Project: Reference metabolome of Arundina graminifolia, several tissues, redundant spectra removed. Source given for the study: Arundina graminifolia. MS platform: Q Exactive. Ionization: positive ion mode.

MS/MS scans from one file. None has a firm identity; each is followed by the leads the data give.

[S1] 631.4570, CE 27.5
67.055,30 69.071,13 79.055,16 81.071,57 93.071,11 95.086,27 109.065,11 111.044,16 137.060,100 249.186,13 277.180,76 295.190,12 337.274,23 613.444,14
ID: Likely formula C38H62O7 ([M+H]+, ion C38H63O7+). Confidence 0.75.
Peaks:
337.274 = C21H37O3+
295.190 = C17H27O4+
277.180 = C17H25O3+
249.186 = C16H25O2+
137.060 = C8H9O2+
111.044 = C6H7O2+
109.065 = C7H9O+
95.086 = C7H11+
93.071 = C7H9+
81.071 = C6H9+
79.055 = C6H7+
69.071 = C5H9+
67.055 = C5H7+

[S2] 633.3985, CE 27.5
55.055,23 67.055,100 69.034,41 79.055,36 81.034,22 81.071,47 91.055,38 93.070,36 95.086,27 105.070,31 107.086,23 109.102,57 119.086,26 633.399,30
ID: Fragments with one fitting formula: 119.086 C9H11+, 109.102 C8H13+, 107.086 C8H11+, 105.070 C8H9+, 95.086 C7H11+, 93.070 C7H9+, 91.055 C7H7+, 81.071 C6H9+, 81.034 C5H5O+, 79.055 C6H7+. Possible markers: 91.055 (benzyl or tropylium).

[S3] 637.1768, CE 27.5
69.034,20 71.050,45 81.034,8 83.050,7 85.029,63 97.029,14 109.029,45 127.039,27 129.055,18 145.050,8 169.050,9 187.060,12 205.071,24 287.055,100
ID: Tentatively CC(=O)OC1C(O)C(Oc2c(-c3ccc(O)cc3)oc3cc(O)cc(O)c3c2=O)OC(C)C1OC1OC(CO)C(O)C(O)C1O or a related isomer (C29H32O16, [M+H]+). Class: Flavonoids. Confidence 0.52.
Peaks:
287.055 = C15H11O6+
205.071 = C8H13O6+
187.060 = C8H11O5+
169.050 = C8H9O4+
145.050 = C6H9O4+
129.055 = C6H9O3+
127.039 = C6H7O3+
109.029 = C6H5O2+
97.029 = C5H5O2+
85.029 = C4H5O2+
83.050 = C5H7O+
81.034 = C5H5O+
71.050 = C4H7O+
69.034 = C4H5O+

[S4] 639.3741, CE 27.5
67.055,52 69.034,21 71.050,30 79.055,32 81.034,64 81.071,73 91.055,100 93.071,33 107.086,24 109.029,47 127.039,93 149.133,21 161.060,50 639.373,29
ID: Fragments with one fitting formula: 149.133 C11H17+, 127.039 C6H7O3+, 109.029 C6H5O2+, 107.086 C8H11+, 93.071 C7H9+, 91.055 C7H7+. Possible markers: 91.055 (benzyl or tropylium).

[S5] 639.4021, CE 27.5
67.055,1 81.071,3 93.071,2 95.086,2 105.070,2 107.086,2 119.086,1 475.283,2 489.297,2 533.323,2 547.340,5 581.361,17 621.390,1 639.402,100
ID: Fragments with one fitting formula: 119.086 C9H11+, 107.086 C8H11+, 105.070 C8H9+, 95.086 C7H11+, 93.071 C7H9+. Formula candidates: C37H55N2O7+, score 0.16.

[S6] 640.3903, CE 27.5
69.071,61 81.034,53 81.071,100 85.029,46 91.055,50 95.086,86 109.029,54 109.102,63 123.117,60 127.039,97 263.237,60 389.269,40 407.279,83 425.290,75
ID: Tentative composition C30H58NO13+. Confidence 0.59.
Possible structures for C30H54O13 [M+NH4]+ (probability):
CC(CCCCCCC=CCCCCCCCC(=O)OC1OC(CO)C(O)C(O)C1O)OC1OC(CO)C(O)C(O)C1O: 13%
CCCCCCC(O)CC=CCCCCCCCC(=O)OCC1(OC2OC(CO)C(O)C(O)C2O)OC(CO)C(O)C1O: 9%
17-hydroxyoctadec-9-enoic acid 17-O-sophoroside, CC(CCCCCCC=CCCCCCCCC(=O)O)OC1OC(CO)C(O)C(O)C1OC1OC(CO)C(O)C(O)C1O: 6%
CCCCCCC(O)CC=CCCCCCCCC(=O)OC1C(O)C(CO)OC(OC2OC(CO)C(O)C(O)C2O)C1O: 5%
CCCCCCC(O)CC=CCCCCCCCC(=O)OCC1OC(OC2(CO)OC(CO)C(O)C2O)C(O)C(O)C1O: 5%
none of these: 62%
Peaks:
263.237 = C18H31O+
127.039 = C6H7O3+
123.117 = C9H15+
109.102 = C8H13+
109.029 = C6H5O2+
95.086 = C7H11+
91.055 = C7H7+
85.029 = C4H5O2+
81.071 = C6H9+
81.034 = C5H5O+
69.071 = C5H9+

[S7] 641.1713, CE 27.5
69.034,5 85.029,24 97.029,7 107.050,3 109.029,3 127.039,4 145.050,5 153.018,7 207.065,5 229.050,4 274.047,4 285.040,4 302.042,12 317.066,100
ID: Likely formula C28H32O17 ([M+H]+, ion C28H33O17+). Class: Flavonoids. Confidence 0.97.
Possible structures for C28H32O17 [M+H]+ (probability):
Isorhamnetin 3-gentiobioside, COc1cc(-c2oc3cc(O)cc(O)c3c(=O)c2OC2OC(COC3OC(CO)C(O)C(O)C3O)C(O)C(O)C2O)ccc1O: 30%
Isorhamnetin 3-sophoroside, COc1cc(-c2oc3cc(O)cc(O)c3c(=O)c2OC2OC(CO)C(O)C(O)C2OC2OC(CO)C(O)C(O)C2O)ccc1O: 9%
RH-Mpap, COc1cc(O)c2c(=O)c(OC3OC(CO)C(O)C(O)C3OC3OC(CO)C(O)C(O)C3O)c(-c3ccc(O)c(O)c3)oc2c1: 3%
none of these: 58%
Peaks:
317.066 = C16H13O7+
302.042 = C15H10O7+•
285.040 = C15H9O6+
207.065 = C11H11O4+
153.018 = C7H5O4+
145.050 = C6H9O4+
127.039 = C6H7O3+
97.029 = C5H5O2+
85.029 = C4H5O2+
69.034 = C4H5O+

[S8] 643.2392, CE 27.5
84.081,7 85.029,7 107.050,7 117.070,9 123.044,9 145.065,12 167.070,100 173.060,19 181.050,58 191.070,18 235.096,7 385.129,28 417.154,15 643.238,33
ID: Likely formula C33H38O13 ([M+H]+, ion C33H39O13+). Class: Furanoid lignans. Confidence 0.74.
Peaks:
643.238 = precursor
417.154 = C22H25O8+
385.129 = C21H21O7+
191.070 = C11H11O3+
181.050 = C9H9O4+
173.060 = C11H9O2+
167.070 = C9H11O3+
145.065 = C10H9O+
123.044 = C7H7O2+
117.070 = C9H9+
107.050 = C7H7O+
85.029 = C4H5O2+

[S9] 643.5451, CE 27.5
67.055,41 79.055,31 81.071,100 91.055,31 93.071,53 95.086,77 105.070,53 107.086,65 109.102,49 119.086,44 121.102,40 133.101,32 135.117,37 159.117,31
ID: Fragments with one fitting formula: 159.117 C12H15+, 135.117 C10H15+, 133.101 C10H13+, 121.102 C9H13+, 119.086 C9H11+, 109.102 C8H13+, 107.086 C8H11+, 105.070 C8H9+, 95.086 C7H11+, 93.071 C7H9+, 91.055 C7H7+, 79.055 C6H7+. Possible markers: 91.055 (benzyl or tropylium).

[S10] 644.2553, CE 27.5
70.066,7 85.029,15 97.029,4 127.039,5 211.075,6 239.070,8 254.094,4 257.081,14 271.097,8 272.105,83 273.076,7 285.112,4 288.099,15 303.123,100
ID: Likely formula C29H38O15 ([M+NH4]+, ion C29H42NO15+). Confidence 0.82.
Possible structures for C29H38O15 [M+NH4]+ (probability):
Salicifolioside A, COc1cc(OC2OC(COC3OC(CO)C(O)C(O)C3O)C(O)C(O)C2O)c(OC)c(O)c1C(=O)CCc1ccccc1: 14%
none of these: 86%
Peaks:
303.123 = C17H19O5+
288.099 = C16H16O5+•
285.112 = C17H17O4+
273.076 = C15H13O5+
272.105 = C16H16O4+•
271.097 = C16H15O4+
257.081 = C15H13O4+
239.070 = C15H11O3+
211.075 = C14H11O2+
127.039 = C6H7O3+
97.029 = C5H5O2+
85.029 = C4H5O2+

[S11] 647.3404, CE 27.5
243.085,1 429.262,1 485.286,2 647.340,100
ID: Likely formula C33H52O11 ([M+Na]+, ion C33H52NaO11+). Confidence 0.84.
Peaks:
647.340 = precursor
429.262 = C24H38NaO5+
243.085 = C9H16NaO6+

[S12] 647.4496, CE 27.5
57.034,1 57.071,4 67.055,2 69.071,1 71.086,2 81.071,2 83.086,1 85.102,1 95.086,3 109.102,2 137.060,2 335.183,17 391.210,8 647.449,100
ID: Tentative composition C36H64NaO8+. This spectrum alone may not be enough to confirm it. Confidence 0.61.
Peaks:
647.449 = precursor
391.210 = C20H32NaO6+
335.183 = C17H28NaO5+
137.060 = C8H9O2+
109.102 = C8H13+
95.086 = C7H11+
85.102 = C6H13+
83.086 = C6H11+
81.071 = C6H9+
71.086 = C5H11+
69.071 = C5H9+
67.055 = C5H7+
57.071 = C4H9+
57.034 = C3H5O+

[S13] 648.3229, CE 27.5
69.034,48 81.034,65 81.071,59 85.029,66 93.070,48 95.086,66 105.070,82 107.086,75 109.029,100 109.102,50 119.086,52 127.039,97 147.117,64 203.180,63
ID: Likely formula C30H46O14 ([M+NH4]+, ion C30H50NO14+). Confidence 0.79.
Peaks:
203.180 = C15H23+
147.117 = C11H15+
127.039 = C6H7O3+
119.086 = C9H11+
109.102 = C8H13+
109.029 = C6H5O2+
107.086 = C8H11+
105.070 = C8H9+
95.086 = C7H11+
93.070 = C7H9+
85.029 = C4H5O2+
81.071 = C6H9+
81.034 = C5H5O+
69.034 = C4H5O+

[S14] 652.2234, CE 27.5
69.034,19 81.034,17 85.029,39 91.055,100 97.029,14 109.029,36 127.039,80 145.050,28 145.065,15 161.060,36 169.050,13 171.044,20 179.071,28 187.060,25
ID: Tentatively CC(=O)OC1C(OC(CC(=O)O)(Cc2ccccc2)C(=O)O)OC(COC(=O)C(O)(CC(=O)O)Cc2ccccc2)C(O)C1O or a related isomer (C30H34O15, [M+NH4]+). Confidence 0.50.
Peaks:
187.060 = C8H11O5+
179.071 = C10H11O3+
171.044 = C11H7O2+
169.050 = C8H9O4+
161.060 = C10H9O2+
145.065 = C10H9O+
145.050 = C6H9O4+
127.039 = C6H7O3+
109.029 = C6H5O2+
97.029 = C5H5O2+
91.055 = C7H7+
85.029 = C4H5O2+
81.034 = C5H5O+
69.034 = C4H5O+

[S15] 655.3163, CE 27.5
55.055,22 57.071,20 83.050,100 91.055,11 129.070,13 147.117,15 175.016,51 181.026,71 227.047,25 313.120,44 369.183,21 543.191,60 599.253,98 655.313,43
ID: Tentative composition C33H53O9P2+. Confidence 0.66.
Possible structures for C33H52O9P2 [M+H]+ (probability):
CC(C)(C)c1ccc(OP(=O)(O)OCC2(CO)COP(=O)(Oc3ccc(C(C)(C)C)cc3C(C)(C)C)OC2)c(C(C)(C)C)c1 (in silico): 13%
none of these: 87%
Peaks:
655.313 = precursor
599.253 = C29H45O9P2+ (C4H8 lost)
543.191 = C25H37O9P2+ (C8H16 lost)
369.183 = C19H30O5P+
313.120 = C15H22O5P+
227.047 = C10H12O4P+
181.026 = C5H10O5P+
175.016 = C6H8O4P+
147.117 = C11H15+
129.070 = C10H9+
91.055 = C7H7+
83.050 = C5H7O+
57.071 = C4H9+
55.055 = C4H7+
